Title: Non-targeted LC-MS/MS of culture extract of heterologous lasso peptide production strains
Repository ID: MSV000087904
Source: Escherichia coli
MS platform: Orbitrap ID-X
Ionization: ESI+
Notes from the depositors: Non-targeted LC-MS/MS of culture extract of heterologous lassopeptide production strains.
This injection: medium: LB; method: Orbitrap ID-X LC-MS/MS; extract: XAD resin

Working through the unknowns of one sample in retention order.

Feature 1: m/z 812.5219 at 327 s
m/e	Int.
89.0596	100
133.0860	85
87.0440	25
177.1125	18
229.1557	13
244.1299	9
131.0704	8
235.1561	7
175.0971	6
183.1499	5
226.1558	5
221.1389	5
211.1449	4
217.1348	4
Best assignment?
Likely formula C36H74O18 ([M+NH4]+, ion C36H78NO18+). Likely class: Organooxygen compounds. A better scan would help confirm this.
Peak assignments: 87.0440 C4H7O2+ | 89.0596 C4H9O2+ | 131.0704 C6H11O3+ | 133.0860 C6H13O3+ | 175.0971 C8H15O4+ | 177.1125 C8H17O4+ | 221.1389 C10H21O5+
Possible structures for C36H74O18 [M+NH4]+ (probability): CCC(COCCOCCOCCOCCOCCO)(COCCOCCOCCOCCOCCO)COCCOCCOCCOCCOCCO: 0.29 | CCC(COCCOCCOCCOCCO)(COCCOCCOCCOCCO)COCCOCCOCCOCCOCCOCCOCCO (in silico): 0.04 | CCC(CO)(COCCOCCOCCOCCOCCOCCOCCO)COCCOCCOCCOCCOCCOCCOCCOCCO (in silico): 0.03 | not listed: 0.64

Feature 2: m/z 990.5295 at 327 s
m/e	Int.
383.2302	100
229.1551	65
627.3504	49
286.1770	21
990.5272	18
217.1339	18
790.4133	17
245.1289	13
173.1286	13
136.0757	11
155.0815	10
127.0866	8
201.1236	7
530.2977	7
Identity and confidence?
Ion formula probably C50H72N9O12+.
Peak assignments: 127.0866 C6H11N2O+ | 136.0757 C8H10NO+ | 155.0815 C7H11N2O2+ | 173.1286 C8H17N2O2+ | 201.1236 C9H17N2O3+ | 217.1339 C13H17N2O+ | 229.1551 C11H21N2O3+ | 245.1289 C14H17N2O2+ | 990.5272 precursor

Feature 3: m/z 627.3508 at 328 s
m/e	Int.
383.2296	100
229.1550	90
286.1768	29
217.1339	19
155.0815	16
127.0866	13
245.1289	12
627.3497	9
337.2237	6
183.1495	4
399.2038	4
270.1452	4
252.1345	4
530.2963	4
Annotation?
Likely Isoleucine, L-prolyl-phenylalanyl-prolylglycyl-prolyl-, CCC(C)C(NC(=O)C1CCCN1C(=O)CNC(=O)C1CCCN1C(=O)C(Cc1ccccc1)NC(=O)C1CCCN1)C(=O)O or a close isomer (C32H46N6O7, [M+H]+). Likely class: Polypeptides.
Peak assignments: 127.0866 C6H11N2O+ | 155.0815 C7H11N2O2+ | 183.1495 C10H19N2O+ | 217.1339 C13H17N2O+ | 229.1550 C11H21N2O3+ | 245.1289 C14H17N2O2+ | 270.1452 C12H20N3O4+ | 286.1768 C13H24N3O4+ | 337.2237 C17H29N4O3+ | 383.2296 C18H31N4O5+ | 627.3497 precursor
Possible structures for C32H46N6O7 [M+H]+ (probability): Isoleucine, L-prolyl-phenylalanyl-prolylglycyl-prolyl-, CCC(C)C(NC(=O)C1CCCN1C(=O)CNC(=O)C1CCCN1C(=O)C(Cc1ccccc1)NC(=O)C1CCCN1)C(=O)O: 0.72 | CC(C)CC(NC(=O)C1CCCN1C(=O)CNC(=O)C1CCCN1C(=O)C(Cc1ccccc1)NC(=O)C1CCCN1)C(=O)O (in silico): 0.03 | not listed: 0.25

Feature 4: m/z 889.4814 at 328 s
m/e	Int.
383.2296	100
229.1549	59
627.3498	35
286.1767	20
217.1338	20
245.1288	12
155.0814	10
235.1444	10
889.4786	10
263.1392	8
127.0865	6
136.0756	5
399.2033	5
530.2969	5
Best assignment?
[M+H]+ of C46H64N8O10; a weak lead is CCC(C)C(NC(=O)C1CCCN1C(=O)CNC(=O)C1CCCN1C(=O)C(Cc1ccccc1)NC(=O)C1CCCN1C(=O)C(Cc1ccc(O)cc1)NC(=O)C(N)C(C)C)C(=O)O or something close to it. Likely class: Carboxylic acids and derivatives.
Peak assignments: 127.0865 C6H11N2O+ | 136.0756 C8H10NO+ | 155.0814 C7H11N2O2+ | 217.1338 C13H17N2O+ | 229.1549 C11H21N2O3+ | 235.1444 C13H19N2O2+ | 245.1288 C14H17N2O2+ | 263.1392 C14H19N2O3+ | 627.3498 C32H47N6O7+ | 889.4786 precursor
Possible structures for C46H64N8O10 [M+H]+ (probability): CCC(C)C(NC(=O)C1CCCN1C(=O)CNC(=O)C1CCCN1C(=O)C(Cc1ccccc1)NC(=O)C1CCCN1C(=O)C(Cc1ccc(O)cc1)NC(=O)C(N)C(C)C)C(=O)O: 0.37 | CCC(C)C(NC(=O)C1CCCN1C(=O)CNC(=O)C1CCCN1C(=O)C(Cc1ccccc1)NC(=O)C1CCCN1C(=O)C(NC(=O)C(N)Cc1ccc(O)cc1)C(C)C)C(=O)O (in silico): 0.03 | not listed: 0.60

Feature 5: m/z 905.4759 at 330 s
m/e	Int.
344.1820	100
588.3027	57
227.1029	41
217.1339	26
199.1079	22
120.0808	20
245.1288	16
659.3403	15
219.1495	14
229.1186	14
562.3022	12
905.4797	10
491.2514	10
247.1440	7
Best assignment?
[M+H]+ of C46H64N8O11; a weak lead is CC(NC(=O)C(NC(=O)C(N)Cc1ccccc1)C(C)C)C(=O)N1CCCC1C(=O)NC(Cc1ccccc1)C(=O)N1CCCC1C(=O)NC(CCC(=O)O)C(=O)NC(C(=O)O)C(C)C or something close to it. Likely class: Carboxylic acids and derivatives.
Peak assignments: 120.0808 C8H10N+ | 199.1079 C9H15N2O3+ | 217.1339 C13H17N2O+ | 219.1495 C13H19N2O+ | 227.1029 C10H15N2O4+ | 245.1288 C14H17N2O2+ | 247.1440 C14H19N2O2+ | 588.3027 C29H42N5O8+ | 905.4797 precursor
Possible structures for C46H64N8O11 [M+H]+ (probability): CC(NC(=O)C(NC(=O)C(N)Cc1ccccc1)C(C)C)C(=O)N1CCCC1C(=O)NC(Cc1ccccc1)C(=O)N1CCCC1C(=O)NC(CCC(=O)O)C(=O)NC(C(=O)O)C(C)C: 0.68 | not listed: 0.32

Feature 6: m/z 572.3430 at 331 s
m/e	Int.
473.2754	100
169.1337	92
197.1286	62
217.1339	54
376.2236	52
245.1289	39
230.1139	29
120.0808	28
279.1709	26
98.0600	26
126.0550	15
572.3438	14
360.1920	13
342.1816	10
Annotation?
[M+H]+ of C30H45N5O6; a weak lead is CC(C)CC(NC(=O)C(Cc1ccccc1)NC(=O)C1CCCN1C(=O)C1CCCN1C(=O)C(N)C(C)C)C(=O)O or something close to it. Likely class: Polypeptides.
Peak assignments: 98.0600 C5H8NO+ | 120.0808 C8H10N+ | 126.0550 C6H8NO2+ | 169.1337 C9H17N2O+ | 197.1286 C10H17N2O2+ | 217.1339 C13H17N2O+ | 230.1139 C9H16N3O4+ | 245.1289 C14H17N2O2+ | 279.1709 C15H23N2O3+ | 342.1816 C19H24N3O3+ | 360.1920 C19H26N3O4+ | 376.2236 C20H30N3O4+ | 473.2754 C25H37N4O5+ (C5H9NO lost) | 572.3438 precursor
Possible structures for C30H45N5O6 [M+H]+ (probability): CC(C)CC(NC(=O)C(Cc1ccccc1)NC(=O)C1CCCN1C(=O)C1CCCN1C(=O)C(N)C(C)C)C(=O)O: 0.56 | CCC(C)C(NC(=O)C(Cc1ccccc1)NC(=O)C1CCCN1C(=O)C1CCCN1C(=O)C(N)C(C)C)C(=O)O (in silico): 0.05 | not listed: 0.39

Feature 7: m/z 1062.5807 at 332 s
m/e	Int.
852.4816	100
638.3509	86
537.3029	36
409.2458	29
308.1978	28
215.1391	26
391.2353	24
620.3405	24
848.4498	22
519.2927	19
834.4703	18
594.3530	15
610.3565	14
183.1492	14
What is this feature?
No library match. Formula: undetermined.

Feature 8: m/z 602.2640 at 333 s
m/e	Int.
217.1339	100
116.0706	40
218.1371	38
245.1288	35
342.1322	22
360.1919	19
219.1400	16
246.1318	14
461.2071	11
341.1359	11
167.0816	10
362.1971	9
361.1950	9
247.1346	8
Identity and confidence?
Likely formula C29H39N5O7S ([M+H]+, ion C29H40N5O7S+). A better scan would help confirm this.
Peak assignments: 116.0706 C5H10NO2+ | 167.0816 C8H11N2O2+ | 217.1339 C13H17N2O+ | 245.1288 C14H17N2O2+
Possible structures for C29H39N5O7S [M+H]+ (probability): CSCCC(NC(=O)C1CCC(=O)N1)C(=O)N1CCCC1C(=O)NC(Cc1ccccc1)C(=O)N1CCCC1C(=O)O (in silico): 0.20 | not listed: 0.80

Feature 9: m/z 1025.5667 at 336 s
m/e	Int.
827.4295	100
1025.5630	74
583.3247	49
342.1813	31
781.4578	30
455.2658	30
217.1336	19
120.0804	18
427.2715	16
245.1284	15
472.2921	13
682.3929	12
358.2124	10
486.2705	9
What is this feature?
Ion formula probably C50H77N10O13+.
Peak assignments: 120.0804 C8H10N+ | 217.1336 C13H17N2O+ | 245.1284 C14H17N2O2+ | 342.1813 C19H24N3O3+ | 358.2124 C20H28N3O3+ | 427.2715 C24H35N4O3+ | 1025.5630 precursor

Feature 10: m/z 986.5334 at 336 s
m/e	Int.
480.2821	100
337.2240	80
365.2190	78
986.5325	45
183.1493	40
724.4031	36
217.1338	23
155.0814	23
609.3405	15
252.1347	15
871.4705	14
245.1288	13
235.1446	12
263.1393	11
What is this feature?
[M+H]+ of C51H71N9O11; a weak lead is CCC(C)C(NC(=O)C1CCCN1C(=O)CNC(=O)C1CCCN1C(=O)C(Cc1ccccc1)NC(=O)C1CCCN1C(=O)C(Cc1ccc(O)cc1)NC(=O)C(N)C(C)C)C(=O)N1CCCC1C(=O)O or something close to it. Likely class: Carboxylic acids and derivatives.
Peak assignments: 155.0814 C7H11N2O2+ | 183.1493 C10H19N2O+ | 217.1338 C13H17N2O+ | 235.1446 C13H19N2O2+ | 245.1288 C14H17N2O2+ | 252.1347 C12H18N3O3+ | 263.1393 C14H19N2O3+ | 337.2240 C17H29N4O3+ | 986.5325 precursor

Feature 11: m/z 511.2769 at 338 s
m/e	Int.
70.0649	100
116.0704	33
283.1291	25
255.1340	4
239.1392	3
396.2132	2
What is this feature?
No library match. Candidate ion formulas, none certain: C24H39N4O8+ (100% of fragment height). Low-mass fragments fit 116.0704 C5H10NO2+, 70.0649 C4H8N+. Possible markers: 70.0649 (proline immonium).

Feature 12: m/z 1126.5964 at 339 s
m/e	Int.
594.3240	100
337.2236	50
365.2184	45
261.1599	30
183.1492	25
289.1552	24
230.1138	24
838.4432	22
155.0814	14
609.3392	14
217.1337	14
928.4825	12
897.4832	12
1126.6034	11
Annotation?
Ion formula probably C57H80N11O13+.
Peak assignments: 155.0814 C7H11N2O2+ | 183.1492 C10H19N2O+ | 217.1337 C13H17N2O+ | 230.1138 C9H16N3O4+ | 261.1599 C15H21N2O2+ | 289.1552 C16H21N2O3+ | 337.2236 C17H29N4O3+ | 1126.6034 precursor

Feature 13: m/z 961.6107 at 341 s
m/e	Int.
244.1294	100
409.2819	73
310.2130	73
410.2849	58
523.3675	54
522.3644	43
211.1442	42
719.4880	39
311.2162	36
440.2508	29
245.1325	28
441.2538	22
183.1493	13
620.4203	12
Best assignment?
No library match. Formula: undetermined.

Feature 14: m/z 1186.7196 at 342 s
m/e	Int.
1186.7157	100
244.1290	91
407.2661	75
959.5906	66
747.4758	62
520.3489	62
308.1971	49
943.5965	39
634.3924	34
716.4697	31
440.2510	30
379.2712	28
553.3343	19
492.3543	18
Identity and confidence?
Likely formula C57H95N13O14 ([M+H]+, ion C57H96N13O14+).
Peak assignments: 244.1290 C10H18N3O4+ | 308.1971 C16H26N3O3+ | 379.2712 C20H35N4O3+ | 1186.7157 precursor

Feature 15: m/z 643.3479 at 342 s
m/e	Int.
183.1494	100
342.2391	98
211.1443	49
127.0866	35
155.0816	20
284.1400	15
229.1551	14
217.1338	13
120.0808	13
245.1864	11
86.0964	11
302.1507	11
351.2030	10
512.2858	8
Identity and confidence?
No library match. Formula: undetermined. Low-mass fragments fit 155.0816 C7H11N2O2+, 127.0866 C6H11N2O+, 120.0808 C8H10N+, 86.0964 C5H12N+.

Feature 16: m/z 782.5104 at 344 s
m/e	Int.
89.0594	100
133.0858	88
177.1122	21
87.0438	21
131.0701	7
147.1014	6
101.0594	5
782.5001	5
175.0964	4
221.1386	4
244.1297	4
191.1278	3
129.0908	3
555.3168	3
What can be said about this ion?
Ion formula probably C35H76NO17+.
Peak assignments: 87.0438 C4H7O2+ | 89.0594 C4H9O2+ | 101.0594 C5H9O2+ | 131.0701 C6H11O3+ | 133.0858 C6H13O3+ | 147.1014 C7H15O3+ | 175.0964 C8H15O4+ | 177.1122 C8H17O4+

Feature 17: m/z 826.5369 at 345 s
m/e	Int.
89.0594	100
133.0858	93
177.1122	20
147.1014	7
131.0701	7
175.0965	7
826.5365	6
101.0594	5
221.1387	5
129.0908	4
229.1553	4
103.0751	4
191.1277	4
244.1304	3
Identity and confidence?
Likely formula C37H76O18 ([M+NH4]+, ion C37H80NO18+). Likely class: Organooxygen compounds.
Peak assignments: 89.0594 C4H9O2+ | 101.0594 C5H9O2+ | 103.0751 C5H11O2+ | 129.0908 C7H13O2+ | 131.0701 C6H11O3+ | 133.0858 C6H13O3+ | 147.1014 C7H15O3+ | 175.0965 C8H15O4+ | 177.1122 C8H17O4+ | 221.1387 C10H21O5+ | 826.5365 precursor
Possible structures for C37H76O18 [M+NH4]+ (probability): CCCOCCOCCOCCOCCOCCOCCOCCOCCOCCOCCOCCOCCOCCOCCOCCOCCOCCO: 0.30 | not listed: 0.70

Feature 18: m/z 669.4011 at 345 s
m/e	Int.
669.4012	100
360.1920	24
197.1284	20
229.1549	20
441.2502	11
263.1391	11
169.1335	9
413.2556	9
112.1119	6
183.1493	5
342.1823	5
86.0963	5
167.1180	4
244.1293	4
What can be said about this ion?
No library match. Formula: undetermined. Low-mass fragments fit 169.1335 C9H17N2O+, 167.1180 C9H15N2O+, 112.1119 C7H14N+, 86.0963 C5H12N+. Possible markers: 86.0963 (leucine or isoleucine immonium).

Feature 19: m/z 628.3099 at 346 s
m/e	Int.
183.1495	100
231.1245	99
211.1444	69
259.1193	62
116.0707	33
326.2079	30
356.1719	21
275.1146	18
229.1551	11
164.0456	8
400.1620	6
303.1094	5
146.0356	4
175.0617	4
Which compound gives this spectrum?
Likely formula C30H41N7O8 ([M+H]+, ion C30H42N7O8+).
Peak assignments: 116.0707 C5H10NO2+ | 146.0356 C7H4N3O+ | 164.0456 C7H6N3O2+ | 183.1495 C10H19N2O+ | 211.1444 C11H19N2O2+ | 229.1551 C11H21N2O3+ | 231.1245 C12H15N4O+ | 259.1193 C13H15N4O2+ | 275.1146 C13H15N4O3+ | 303.1094 C14H15N4O4+ | 356.1719 C18H22N5O3+ | 400.1620 C19H22N5O5+

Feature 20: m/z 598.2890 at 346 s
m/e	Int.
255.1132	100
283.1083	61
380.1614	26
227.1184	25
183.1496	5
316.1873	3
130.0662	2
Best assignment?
Likely formula C30H39N5O8 ([M+H]+, ion C30H40N5O8+).
Peak assignments: 183.1496 C10H19N2O+ | 227.1184 C14H15N2O+ | 255.1132 C15H15N2O2+ | 283.1083 C16H15N2O3+ | 380.1614 C21H22N3O4+

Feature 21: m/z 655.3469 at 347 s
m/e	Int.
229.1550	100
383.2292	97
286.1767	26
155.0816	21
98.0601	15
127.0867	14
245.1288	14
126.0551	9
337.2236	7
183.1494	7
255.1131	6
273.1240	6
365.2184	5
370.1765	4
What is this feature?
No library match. Candidate ion formulas, none certain: C33H47N6O8+ (100% of fragment height). Low-mass fragments fit 155.0816 C7H11N2O2+, 127.0867 C6H11N2O+, 126.0551 C6H8NO2+, 98.0601 C5H8NO+.

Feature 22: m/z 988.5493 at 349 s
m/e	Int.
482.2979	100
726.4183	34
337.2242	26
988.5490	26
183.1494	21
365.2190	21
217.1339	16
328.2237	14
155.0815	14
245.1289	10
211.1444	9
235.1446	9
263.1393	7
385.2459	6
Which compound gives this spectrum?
Likely formula C51H73N9O11 ([M+H]+, ion C51H74N9O11+).
Peak assignments: 155.0815 C7H11N2O2+ | 183.1494 C10H19N2O+ | 211.1444 C11H19N2O2+ | 217.1339 C13H17N2O+ | 235.1446 C13H19N2O2+ | 245.1289 C14H17N2O2+ | 263.1393 C14H19N2O3+ | 337.2242 C17H29N4O3+ | 988.5490 precursor

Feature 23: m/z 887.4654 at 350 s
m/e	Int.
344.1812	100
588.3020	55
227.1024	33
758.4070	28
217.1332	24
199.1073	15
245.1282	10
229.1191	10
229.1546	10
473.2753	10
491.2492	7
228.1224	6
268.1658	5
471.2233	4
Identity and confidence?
Ion formula probably C46H63N8O10+. This ion alone may not settle the call.
Peak assignments: 199.1073 C9H15N2O3+ | 217.1332 C13H17N2O+ | 227.1024 C10H15N2O4+ | 228.1224 C11H18NO4+ | 229.1546 C11H21N2O3+ | 245.1282 C14H17N2O2+ | 268.1658 C13H22N3O3+ | 344.1812 C15H26N3O6+ | 588.3020 C29H42N5O8+ | 758.4070 C37H56N7O10+

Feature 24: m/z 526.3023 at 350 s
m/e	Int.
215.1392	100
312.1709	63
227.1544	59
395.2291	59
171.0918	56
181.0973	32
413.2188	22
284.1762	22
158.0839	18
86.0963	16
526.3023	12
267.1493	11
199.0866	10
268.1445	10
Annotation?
Ion formula probably C28H40N5O5+.
Peak assignments: 86.0963 C5H12N+ | 158.0839 C10H10N2+• | 171.0918 C11H11N2+ | 181.0973 C9H13N2O2+ | 199.0866 C12H11N2O+ | 215.1392 C10H19N2O3+ | 227.1544 C15H19N2+ | 267.1493 C17H19N2O+ | 268.1445 C16H18N3O+ | 284.1762 C17H22N3O+ | 312.1709 C18H22N3O2+ | 395.2291 C19H31N4O5+ | 413.2188 C22H29N4O4+ | 526.3023 precursor

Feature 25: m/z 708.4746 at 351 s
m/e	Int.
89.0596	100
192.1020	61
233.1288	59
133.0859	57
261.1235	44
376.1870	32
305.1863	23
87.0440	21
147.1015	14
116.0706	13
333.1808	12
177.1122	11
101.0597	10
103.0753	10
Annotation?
Ion formula probably C32H70NO15+. Likely class: Organooxygen compounds. A better scan would help confirm this.
Peak assignments: 87.0440 C4H7O2+ | 89.0596 C4H9O2+ | 101.0597 C5H9O2+ | 103.0753 C5H11O2+ | 133.0859 C6H13O3+ | 147.1015 C7H15O3+ | 177.1122 C8H17O4+ | 192.1020 C11H14NO2+ | 376.1870 C21H28O6+•

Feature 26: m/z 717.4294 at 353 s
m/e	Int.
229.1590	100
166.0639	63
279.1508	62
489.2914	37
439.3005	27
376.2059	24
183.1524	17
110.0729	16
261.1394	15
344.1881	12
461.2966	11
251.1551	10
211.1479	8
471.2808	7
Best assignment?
Likely formula C35H56N8O8 ([M+H]+, ion C35H57N8O8+).
Peak assignments: 211.1479 C16H19+ | 229.1590 C16H21O+ | 251.1551 C17H19N2+ | 261.1394 C18H17N2+ | 376.2059 C28H26N+

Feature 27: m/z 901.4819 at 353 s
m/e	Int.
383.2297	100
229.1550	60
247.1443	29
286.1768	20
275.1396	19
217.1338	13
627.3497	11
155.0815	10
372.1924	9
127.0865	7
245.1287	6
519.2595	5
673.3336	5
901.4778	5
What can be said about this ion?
Likely formula C47H64N8O10 ([M+H]+, ion C47H65N8O10+). A better scan would help confirm this.
Peak assignments: 127.0865 C6H11N2O+ | 155.0815 C7H11N2O2+ | 217.1338 C13H17N2O+ | 229.1550 C11H21N2O3+ | 245.1287 C14H17N2O2+ | 247.1443 C14H19N2O2+ | 275.1396 C15H19N2O3+ | 627.3497 C32H47N6O7+ | 673.3336 C36H45N6O7+ | 901.4778 precursor

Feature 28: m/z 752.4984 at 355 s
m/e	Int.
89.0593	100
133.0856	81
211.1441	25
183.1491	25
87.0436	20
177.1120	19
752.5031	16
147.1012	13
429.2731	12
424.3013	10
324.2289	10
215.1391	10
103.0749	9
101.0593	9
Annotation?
Likely formula C34H70O16 ([M+NH4]+, ion C34H74NO16+). Likely class: Organooxygen compounds.
Peak assignments: 87.0436 C4H7O2+ | 89.0593 C4H9O2+ | 101.0593 C5H9O2+ | 103.0749 C5H11O2+ | 133.0856 C6H13O3+ | 147.1012 C7H15O3+ | 177.1120 C8H17O4+ | 324.2289 C19H32O4+• | 752.5031 precursor

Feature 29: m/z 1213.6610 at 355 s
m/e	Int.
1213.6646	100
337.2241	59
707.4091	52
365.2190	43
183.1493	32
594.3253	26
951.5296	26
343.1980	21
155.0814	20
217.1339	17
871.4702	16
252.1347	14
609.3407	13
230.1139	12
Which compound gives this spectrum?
[M+H]+ of C61H88N12O14; a weak lead is CCC(C)C(NC(=O)C1CCCN1C(=O)CNC(=O)C1CCCN1C(=O)C(Cc1ccccc1)NC(=O)C1CCCN1C(=O)C(Cc1ccc(O)cc1)NC(=O)C(NC(=O)C(N)CC(C)C)C(C)C)C(=O)N1CCCC1C(=O)NC(CC(N)=O)C(=O)O or something close to it.
Peak assignments: 155.0814 C7H11N2O2+ | 183.1493 C10H19N2O+ | 217.1339 C13H17N2O+ | 252.1347 C12H18N3O3+ | 337.2241 C17H29N4O3+ | 1213.6646 precursor
